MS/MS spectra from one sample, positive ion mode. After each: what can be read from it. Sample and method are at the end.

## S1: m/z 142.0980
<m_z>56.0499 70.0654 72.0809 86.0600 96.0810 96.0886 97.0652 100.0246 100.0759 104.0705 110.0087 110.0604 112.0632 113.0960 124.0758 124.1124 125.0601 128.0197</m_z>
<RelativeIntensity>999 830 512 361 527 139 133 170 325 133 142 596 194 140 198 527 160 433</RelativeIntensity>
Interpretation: Likely formula C6H11N3O ([M+H]+, ion C6H12N3O+). Retention 9.0 min.

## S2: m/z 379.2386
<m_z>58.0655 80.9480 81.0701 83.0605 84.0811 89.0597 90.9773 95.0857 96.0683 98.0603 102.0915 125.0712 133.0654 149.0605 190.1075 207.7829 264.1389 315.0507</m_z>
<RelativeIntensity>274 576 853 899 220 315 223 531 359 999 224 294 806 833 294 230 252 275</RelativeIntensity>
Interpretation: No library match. Tentative formulas, best first: C24H31N2O2+ (score 0.44, explains 71%). By mass alone: 125.0712 C6H9N2O+, 102.0915 C5H12NO+, 98.0603 C5H8NO+, 95.0857 C7H11+, 89.0597 C4H9O2+, 84.0811 C5H10N+, 83.0605 C4H7N2+, 81.0701 C6H9+, 58.0655 C3H8N+. Commonly read as 89.0597 (polyethylene glycol unit), 84.0811 (lysine or pipecolate immonium), though other structures fit. Retention 14.2 min.

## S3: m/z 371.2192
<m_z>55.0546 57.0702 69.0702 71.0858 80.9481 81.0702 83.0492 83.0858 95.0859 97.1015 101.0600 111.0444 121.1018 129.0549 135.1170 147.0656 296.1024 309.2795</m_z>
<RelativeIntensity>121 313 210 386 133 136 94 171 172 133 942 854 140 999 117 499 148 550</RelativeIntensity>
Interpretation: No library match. Tentative formulas, best first: C18H31N2O6+ (score 0.18, explains 85%). By mass alone: 147.0656 C6H11O4+, 135.1170 C10H15+, 129.0549 C6H9O3+, 121.1018 C9H13+, 111.0444 C6H7O2+, 101.0600 C5H9O2+, 97.1015 C7H13+, 95.0859 C7H11+, 83.0858 C6H11+, 83.0492 C5H7O+, 81.0702 C6H9+, 71.0858 C5H11+, 69.0702 C5H9+, 57.0702 C4H9+, 55.0546 C4H7+. Retention 16.6 min.

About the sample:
MS platform: Q Exactive
Preparation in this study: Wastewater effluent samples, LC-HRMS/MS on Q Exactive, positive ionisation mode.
Material: wastewater effluent
Method: positive mode LC-MS/MS Q Exactive
Data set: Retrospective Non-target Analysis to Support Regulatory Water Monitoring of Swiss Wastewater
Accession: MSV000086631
